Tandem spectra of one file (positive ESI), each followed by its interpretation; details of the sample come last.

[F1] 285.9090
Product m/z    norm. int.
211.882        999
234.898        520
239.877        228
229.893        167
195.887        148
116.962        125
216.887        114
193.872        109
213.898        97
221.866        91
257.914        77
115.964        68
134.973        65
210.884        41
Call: Reads as inorganic or metal-containing ion. CE 40.

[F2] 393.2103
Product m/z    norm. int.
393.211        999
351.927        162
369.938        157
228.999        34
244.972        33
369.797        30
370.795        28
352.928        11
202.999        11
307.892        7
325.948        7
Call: Ion formula C16H34NaO9+; adduct and structure open. A better scan would help confirm this. CE 15.

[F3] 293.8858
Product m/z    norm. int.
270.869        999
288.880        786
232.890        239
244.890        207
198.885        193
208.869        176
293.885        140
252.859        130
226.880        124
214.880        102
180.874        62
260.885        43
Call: Reads as inorganic or metal-containing ion. CE 20.

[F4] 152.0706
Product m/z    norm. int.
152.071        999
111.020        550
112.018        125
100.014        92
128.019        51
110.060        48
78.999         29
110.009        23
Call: Tentative composition C8H10NO2+. CE 10.

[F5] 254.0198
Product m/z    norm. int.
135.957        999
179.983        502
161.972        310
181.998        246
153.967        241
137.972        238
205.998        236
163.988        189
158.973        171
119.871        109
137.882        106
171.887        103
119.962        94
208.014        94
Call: Reads as inorganic or metal-containing ion. CE 40.

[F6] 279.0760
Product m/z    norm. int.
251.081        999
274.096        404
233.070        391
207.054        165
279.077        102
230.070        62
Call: Neutral losses: CO to 251.081, CH2O2 to 233.070. CE 20.

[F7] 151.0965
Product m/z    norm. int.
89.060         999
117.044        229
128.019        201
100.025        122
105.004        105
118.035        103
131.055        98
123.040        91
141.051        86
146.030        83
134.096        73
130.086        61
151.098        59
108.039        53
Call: Likely Triethylene glycol, OCCOCCOCCO (C6H14O4, [M+H]+). Likely class: Organooxygen compounds. CE 25.
Peaks:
- 89.060: C4H9O2+ from *CCOCCO
- 151.098: C6H15O4+ precursor
Structure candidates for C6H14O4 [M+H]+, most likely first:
- 0.75 Triethylene glycol, OCCOCCOCCO
- 0.25 something else

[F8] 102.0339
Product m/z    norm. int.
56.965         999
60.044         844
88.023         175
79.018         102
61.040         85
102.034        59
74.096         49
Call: Not annotated. CE 30.

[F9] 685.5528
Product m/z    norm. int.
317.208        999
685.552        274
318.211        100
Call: Tentative composition C45H74NaO3+. CE 25.

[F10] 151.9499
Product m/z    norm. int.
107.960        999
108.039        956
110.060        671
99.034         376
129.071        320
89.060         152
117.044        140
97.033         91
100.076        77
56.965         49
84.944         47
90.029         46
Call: Neutral losses: CO2 to 107.960. CE 25.

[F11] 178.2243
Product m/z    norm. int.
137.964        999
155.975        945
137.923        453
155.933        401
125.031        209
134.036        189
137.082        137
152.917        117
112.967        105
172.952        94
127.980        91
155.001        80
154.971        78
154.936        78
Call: No confident match or formula. CE 10.

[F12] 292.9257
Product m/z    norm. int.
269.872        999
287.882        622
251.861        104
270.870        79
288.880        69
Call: Reads as inorganic or metal-containing ion. CE 10.

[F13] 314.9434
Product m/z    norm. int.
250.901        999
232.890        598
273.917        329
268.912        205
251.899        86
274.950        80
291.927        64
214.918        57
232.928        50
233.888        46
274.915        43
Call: Reads as inorganic or metal-containing ion. CE 10.

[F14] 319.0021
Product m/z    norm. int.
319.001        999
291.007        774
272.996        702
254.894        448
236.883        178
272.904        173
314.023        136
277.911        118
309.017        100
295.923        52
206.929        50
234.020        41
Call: Reads as inorganic or metal-containing ion. A better scan would help confirm this. CE 10.

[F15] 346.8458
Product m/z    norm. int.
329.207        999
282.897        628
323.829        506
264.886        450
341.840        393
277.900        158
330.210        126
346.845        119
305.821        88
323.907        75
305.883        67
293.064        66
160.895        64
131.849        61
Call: Reads as inorganic or metal-containing ion. CE 10.

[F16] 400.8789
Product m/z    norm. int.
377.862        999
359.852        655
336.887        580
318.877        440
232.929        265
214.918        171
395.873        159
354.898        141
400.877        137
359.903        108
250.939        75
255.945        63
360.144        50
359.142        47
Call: Reads as inorganic or metal-containing ion. CE 10.

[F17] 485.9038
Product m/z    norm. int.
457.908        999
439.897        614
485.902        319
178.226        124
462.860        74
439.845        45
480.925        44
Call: Reads as inorganic or metal-containing ion. CE 10.

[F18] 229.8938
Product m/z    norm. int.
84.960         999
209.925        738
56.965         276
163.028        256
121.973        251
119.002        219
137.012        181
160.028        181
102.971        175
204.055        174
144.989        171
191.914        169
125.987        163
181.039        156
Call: Reads as inorganic or metal-containing ion. A better scan would help confirm this. CE 30.

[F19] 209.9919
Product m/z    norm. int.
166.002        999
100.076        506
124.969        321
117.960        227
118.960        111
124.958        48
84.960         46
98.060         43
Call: Neutral losses: CO2 to 166.002. CE 30.

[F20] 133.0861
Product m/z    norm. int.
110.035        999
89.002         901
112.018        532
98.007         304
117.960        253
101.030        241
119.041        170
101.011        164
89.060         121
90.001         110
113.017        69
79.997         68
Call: Likely formula C6H12O3 ([M+H]+, ion C6H13O3+). Much of the strong signal is not assigned to this ion. CE 15.

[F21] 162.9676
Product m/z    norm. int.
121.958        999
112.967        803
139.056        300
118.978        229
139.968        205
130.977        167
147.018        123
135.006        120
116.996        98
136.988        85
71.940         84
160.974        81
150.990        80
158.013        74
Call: Reads as inorganic or metal-containing ion. CE 15.

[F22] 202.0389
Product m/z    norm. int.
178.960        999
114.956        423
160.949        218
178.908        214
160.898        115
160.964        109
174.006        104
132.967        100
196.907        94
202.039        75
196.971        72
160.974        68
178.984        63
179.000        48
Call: Reads as inorganic or metal-containing ion. CE 15.

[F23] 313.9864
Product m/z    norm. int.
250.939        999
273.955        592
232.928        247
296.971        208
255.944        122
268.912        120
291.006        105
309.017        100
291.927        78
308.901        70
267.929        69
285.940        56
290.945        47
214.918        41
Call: Reads as inorganic or metal-containing ion. CE 15.

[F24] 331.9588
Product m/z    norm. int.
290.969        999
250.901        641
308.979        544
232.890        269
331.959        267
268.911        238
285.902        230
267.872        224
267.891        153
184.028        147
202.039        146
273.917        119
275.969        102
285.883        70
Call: Reads as inorganic or metal-containing ion. CE 15.

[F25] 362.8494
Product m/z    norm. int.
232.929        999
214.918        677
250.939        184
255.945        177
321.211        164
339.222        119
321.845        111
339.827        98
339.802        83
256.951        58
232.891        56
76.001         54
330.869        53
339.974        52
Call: Reads as inorganic or metal-containing ion. CE 15.

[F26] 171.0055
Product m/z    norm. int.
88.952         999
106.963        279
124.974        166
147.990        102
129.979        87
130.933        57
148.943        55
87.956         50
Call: Reads as inorganic or metal-containing ion. CE 20.

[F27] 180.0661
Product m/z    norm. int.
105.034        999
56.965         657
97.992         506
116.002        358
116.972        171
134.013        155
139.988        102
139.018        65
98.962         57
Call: Ion formula C9H10NO3+; adduct and structure open. Much of the strong signal is not assigned to this ion. CE 20.

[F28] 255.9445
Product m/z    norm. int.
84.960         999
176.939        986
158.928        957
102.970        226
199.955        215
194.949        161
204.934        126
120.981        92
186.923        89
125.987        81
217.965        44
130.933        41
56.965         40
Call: Reads as inorganic or metal-containing ion. CE 40.

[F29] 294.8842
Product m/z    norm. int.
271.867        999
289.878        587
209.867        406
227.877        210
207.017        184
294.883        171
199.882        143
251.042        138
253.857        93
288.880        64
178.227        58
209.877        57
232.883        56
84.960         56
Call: Reads as inorganic or metal-containing ion. CE 20.

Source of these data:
Species named by the depositors: Homo sapiens
Title: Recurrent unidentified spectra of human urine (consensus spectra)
